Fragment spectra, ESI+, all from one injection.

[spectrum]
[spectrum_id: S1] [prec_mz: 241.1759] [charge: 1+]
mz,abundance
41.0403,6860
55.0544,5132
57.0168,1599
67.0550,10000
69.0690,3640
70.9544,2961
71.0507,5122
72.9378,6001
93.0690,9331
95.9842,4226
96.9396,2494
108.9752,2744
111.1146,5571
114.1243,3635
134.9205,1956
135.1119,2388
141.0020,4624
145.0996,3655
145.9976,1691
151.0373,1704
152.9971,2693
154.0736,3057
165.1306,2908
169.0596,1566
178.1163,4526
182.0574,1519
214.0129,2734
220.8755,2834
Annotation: Fragments with one fitting formula: 135.1119 C5H15N2O2+.

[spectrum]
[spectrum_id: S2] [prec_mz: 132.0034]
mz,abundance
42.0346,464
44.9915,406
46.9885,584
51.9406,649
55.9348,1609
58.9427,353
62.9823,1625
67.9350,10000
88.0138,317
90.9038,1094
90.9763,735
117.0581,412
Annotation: Reads as inorganic or metal-containing ion. (p = 0.80).

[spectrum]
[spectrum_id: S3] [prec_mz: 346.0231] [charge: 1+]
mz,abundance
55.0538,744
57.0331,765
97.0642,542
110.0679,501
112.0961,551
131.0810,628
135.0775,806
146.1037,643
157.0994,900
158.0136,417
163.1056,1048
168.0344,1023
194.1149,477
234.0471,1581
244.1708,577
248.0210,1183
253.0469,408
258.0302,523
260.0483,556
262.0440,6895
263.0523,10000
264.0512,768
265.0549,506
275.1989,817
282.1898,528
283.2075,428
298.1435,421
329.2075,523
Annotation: Fragments with one fitting formula: 131.0810 C5H11N2O2+, 57.0331 C3H5O+, 55.0538 C4H7+.

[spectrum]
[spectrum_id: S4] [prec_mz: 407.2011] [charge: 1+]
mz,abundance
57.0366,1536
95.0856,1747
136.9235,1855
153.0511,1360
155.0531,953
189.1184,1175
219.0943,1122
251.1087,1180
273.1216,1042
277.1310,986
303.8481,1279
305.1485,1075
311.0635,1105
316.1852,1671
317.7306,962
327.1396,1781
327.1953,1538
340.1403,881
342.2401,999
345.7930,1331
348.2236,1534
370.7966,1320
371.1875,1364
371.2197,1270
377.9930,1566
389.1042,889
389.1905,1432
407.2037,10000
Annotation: Neutral losses: H2O to 389.1905. Fragments with one fitting formula: 95.0856 C7H11+.

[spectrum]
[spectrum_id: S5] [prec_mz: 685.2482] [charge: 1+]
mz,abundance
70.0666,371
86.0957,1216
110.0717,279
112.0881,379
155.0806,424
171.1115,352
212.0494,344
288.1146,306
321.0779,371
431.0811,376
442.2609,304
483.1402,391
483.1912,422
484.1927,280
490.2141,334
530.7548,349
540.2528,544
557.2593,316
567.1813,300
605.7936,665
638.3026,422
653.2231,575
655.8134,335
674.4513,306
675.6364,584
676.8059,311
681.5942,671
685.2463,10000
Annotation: Neutral losses: CH4O to 653.2231. Fragments with one fitting formula: 86.0957 C5H12N+.

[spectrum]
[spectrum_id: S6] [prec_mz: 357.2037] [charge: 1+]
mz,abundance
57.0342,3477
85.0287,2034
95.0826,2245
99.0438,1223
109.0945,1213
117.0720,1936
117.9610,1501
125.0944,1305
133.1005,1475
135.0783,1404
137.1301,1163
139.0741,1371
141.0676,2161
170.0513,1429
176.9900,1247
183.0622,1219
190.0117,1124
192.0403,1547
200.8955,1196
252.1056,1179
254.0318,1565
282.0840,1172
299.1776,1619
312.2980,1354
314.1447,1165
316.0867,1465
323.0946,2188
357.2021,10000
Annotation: Fragments with one fitting formula: 133.1005 C10H13+, 85.0287 C4H5O2+, 57.0342 C3H5O+.

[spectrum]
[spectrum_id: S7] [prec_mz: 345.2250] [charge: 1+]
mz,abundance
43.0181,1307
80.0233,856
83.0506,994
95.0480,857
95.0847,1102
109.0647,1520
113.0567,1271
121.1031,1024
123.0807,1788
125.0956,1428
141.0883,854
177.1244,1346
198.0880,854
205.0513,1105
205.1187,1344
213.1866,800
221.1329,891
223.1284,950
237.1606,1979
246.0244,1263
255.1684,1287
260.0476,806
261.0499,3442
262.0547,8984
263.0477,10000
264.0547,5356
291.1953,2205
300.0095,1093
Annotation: Fragments with one fitting formula: 123.0807 C8H11O+, 109.0647 C7H9O+, 95.0847 C7H11+, 43.0181 C2H3O+.

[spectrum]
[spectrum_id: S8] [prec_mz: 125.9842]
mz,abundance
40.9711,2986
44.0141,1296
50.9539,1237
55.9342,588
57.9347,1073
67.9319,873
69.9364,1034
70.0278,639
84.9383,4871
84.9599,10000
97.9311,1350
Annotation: Reads as inorganic or metal-containing ion. (p = 0.80).

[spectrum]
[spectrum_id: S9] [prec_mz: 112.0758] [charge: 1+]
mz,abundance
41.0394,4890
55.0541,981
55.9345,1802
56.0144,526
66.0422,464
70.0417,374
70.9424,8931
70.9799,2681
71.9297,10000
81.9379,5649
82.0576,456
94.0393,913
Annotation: Fragments with one fitting formula: 55.0541 C4H7+.

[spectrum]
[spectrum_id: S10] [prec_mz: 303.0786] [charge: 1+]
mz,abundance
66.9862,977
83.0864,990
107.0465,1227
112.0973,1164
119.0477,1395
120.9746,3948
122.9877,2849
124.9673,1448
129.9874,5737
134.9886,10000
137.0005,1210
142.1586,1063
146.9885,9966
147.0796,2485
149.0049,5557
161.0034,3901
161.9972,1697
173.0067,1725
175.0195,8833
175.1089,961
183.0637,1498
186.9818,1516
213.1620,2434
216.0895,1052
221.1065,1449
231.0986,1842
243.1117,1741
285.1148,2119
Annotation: Not annotated.

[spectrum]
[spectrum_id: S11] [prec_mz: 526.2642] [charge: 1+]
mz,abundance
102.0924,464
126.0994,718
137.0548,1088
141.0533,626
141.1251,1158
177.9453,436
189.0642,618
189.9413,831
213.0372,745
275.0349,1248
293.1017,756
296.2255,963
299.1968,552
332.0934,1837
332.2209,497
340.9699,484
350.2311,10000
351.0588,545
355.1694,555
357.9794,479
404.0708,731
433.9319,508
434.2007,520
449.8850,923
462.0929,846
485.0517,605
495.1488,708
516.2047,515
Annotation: Tentative composition C26H40NO10+. (p = 0.59).
Peaks: 293.1017 C15H17O6+ | 332.2209 C20H30NO3+ loss of C6H10O7 | 350.2311 C20H32NO4+ loss of C6H8O6 | 434.2007 C19H32NO10+ loss of C7H8

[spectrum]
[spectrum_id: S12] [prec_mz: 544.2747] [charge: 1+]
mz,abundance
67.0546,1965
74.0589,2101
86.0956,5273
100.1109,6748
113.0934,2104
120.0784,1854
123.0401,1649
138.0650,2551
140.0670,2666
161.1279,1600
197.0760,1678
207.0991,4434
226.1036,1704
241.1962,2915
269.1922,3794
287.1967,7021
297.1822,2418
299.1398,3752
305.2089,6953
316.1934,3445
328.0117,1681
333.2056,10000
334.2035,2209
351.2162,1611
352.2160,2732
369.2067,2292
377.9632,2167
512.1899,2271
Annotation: Fragments with one fitting formula: 86.0956 C5H12N+, 67.0546 C5H7+.

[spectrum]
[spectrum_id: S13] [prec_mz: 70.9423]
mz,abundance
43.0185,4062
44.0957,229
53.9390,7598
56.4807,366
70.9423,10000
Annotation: Reads as inorganic or metal-containing ion. (p = 0.80).

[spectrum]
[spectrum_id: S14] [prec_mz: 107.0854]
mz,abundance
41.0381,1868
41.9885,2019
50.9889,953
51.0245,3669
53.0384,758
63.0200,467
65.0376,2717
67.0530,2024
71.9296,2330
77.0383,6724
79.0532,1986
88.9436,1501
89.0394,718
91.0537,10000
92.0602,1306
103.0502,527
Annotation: Tentative composition C8H11+. This spectrum alone may not be enough to confirm it. (p = 0.75).
Peaks: 41.0381 C3H5+ loss of C5H6 | 53.0384 C4H5+ loss of C4H6 | 65.0376 C5H5+ loss of C3H6 | 77.0383 C6H5+ loss of C2H6 | 79.0532 C6H7+ loss of C2H4 | 91.0537 C7H7+ loss of CH4

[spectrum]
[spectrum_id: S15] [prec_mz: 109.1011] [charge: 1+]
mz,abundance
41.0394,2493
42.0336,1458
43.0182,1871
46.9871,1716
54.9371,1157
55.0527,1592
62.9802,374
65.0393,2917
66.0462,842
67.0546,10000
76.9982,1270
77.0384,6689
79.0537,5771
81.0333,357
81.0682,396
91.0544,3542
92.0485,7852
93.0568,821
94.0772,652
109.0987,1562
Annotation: Tentative composition C8H13+. This spectrum alone may not be enough to confirm it. Much of the strong signal is not assigned to this ion.

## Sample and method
Species: Homo sapiens
Instrument: 6545 Q-TOF LC/MS
Study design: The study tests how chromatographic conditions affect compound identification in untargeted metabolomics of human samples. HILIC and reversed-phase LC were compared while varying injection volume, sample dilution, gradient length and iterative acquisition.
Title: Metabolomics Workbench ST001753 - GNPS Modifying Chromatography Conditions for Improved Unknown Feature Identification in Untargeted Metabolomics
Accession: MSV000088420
